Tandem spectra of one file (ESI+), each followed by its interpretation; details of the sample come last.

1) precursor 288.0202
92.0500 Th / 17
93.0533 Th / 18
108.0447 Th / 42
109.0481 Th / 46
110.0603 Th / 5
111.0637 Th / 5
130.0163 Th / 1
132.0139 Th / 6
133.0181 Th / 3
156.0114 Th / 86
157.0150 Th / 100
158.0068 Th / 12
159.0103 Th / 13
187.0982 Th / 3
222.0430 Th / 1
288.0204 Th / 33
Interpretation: The ion is C10H11ClN3O3S+. Retention time: 3.7 min.
Annotated peaks: 92.0500: C6H6N+ (loss of C4H5ClN2O3S) | 108.0447: C6H6NO+ (loss of C4H5ClN2O2S) | 110.0603: C6H8NO+ (loss of C4H3ClN2O2S) | 156.0114: C6H6NO2S+ (loss of C4H5ClN2O) | 159.0103: C4H5N3O2S+• | 288.0204: C10H11ClN3O3S+ (precursor)

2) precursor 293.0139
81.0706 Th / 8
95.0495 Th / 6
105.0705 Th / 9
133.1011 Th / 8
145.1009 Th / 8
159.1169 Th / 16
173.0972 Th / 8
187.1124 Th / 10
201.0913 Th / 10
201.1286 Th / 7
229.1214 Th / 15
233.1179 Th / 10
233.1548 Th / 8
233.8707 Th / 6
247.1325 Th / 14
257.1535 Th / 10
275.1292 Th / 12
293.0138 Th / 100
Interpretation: The ion is C9H10N4NaO2S2+. This ion alone may not settle the call. Retention time: 3.6 min.

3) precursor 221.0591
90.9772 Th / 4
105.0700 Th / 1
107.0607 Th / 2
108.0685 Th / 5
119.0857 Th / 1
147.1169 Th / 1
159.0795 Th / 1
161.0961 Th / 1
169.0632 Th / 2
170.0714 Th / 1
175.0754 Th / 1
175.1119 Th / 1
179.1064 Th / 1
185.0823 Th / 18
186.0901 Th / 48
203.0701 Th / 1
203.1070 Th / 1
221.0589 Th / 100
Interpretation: C10H10ClN4+; most likely C10H9ClN4 as [M+H]+. No structure assigned. Retention time: 3.7 min.
Possible structures for C10H9ClN4 [M+H]+ (probability): 4-N-(6-chloropyridazin-3-yl)benzene-1,4-diamine, Nc1ccc(Nc2ccc(Cl)nn2)cc1 (7%) | Nc1ccc(Nc2nccc(Cl)n2)cc1 (in silico) (6%) | 4-N-(5-chloropyrimidin-2-yl)benzene-1,4-diamine, Nc1ccc(Nc2ncc(Cl)cn2)cc1 (6%) | not listed (81%)
Annotated peaks: 107.0607: C6H7N2+ (loss of C4H3ClN2) | 108.0685: C6H8N2+• | 185.0823: C10H9N4+ (loss of HCl) | 186.0901: C10H10N4+• | 221.0589: C10H10ClN4+ (precursor)

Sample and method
Acquired on: Q Exactive
Preparation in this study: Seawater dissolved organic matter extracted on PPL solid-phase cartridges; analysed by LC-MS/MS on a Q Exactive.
Sample: run type: pooled QC
Data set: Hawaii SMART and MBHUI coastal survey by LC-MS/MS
